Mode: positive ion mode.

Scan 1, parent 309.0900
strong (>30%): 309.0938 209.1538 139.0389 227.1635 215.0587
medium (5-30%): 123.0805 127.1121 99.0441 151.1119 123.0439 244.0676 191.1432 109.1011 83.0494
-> Small ions: 109.1011 C8H13+. No formula scored well. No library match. RT = 1.1 min

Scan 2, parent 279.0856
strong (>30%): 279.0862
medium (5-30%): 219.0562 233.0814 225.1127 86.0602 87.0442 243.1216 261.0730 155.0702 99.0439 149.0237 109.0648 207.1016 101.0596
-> Likely formula C14H14O6 ([M+H]+, ion C14H15O6+). This scan alone may not settle the call. Confidence 0.71. RT = 1.1 min.
Peak formulas, by exact mass: m/z 279.0862 precursor; m/z 233.0814 C13H13O4+ (CH2O2 lost); m/z 207.1016 C12H15O3+ (C2O3 lost); m/z 155.0702 C8H11O3+; m/z 149.0237 C8H5O3+; m/z 109.0648 C7H9O+; m/z 101.0596 C5H9O2+; m/z 99.0439 C5H7O2+; m/z 87.0442 C4H7O2+

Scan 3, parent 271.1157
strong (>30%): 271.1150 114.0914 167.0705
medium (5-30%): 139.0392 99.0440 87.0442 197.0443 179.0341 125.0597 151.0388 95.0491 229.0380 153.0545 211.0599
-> Tentative composition C11H20NaO6+. This ion alone may not settle the call. Confidence 0.83. RT = 1.1 min.
Peak formulas, by exact mass: m/z 271.1150 precursor; m/z 167.0705 C9H11O3+; m/z 153.0545 C8H9O3+; m/z 151.0388 C8H7O3+; m/z 139.0392 C7H7O3+; m/z 125.0597 C7H9O2+; m/z 99.0440 C5H7O2+; m/z 95.0491 C6H7O+; m/z 87.0442 C4H7O2+

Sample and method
Organism or sample type: Homo sapiens
Mass spectrometer: Q Exactive
Sample: extract: ethanol-water (9:1); material: oral cavity swab; method: C18 reverse phase, positive ESI, Q Exactive; time: day 2
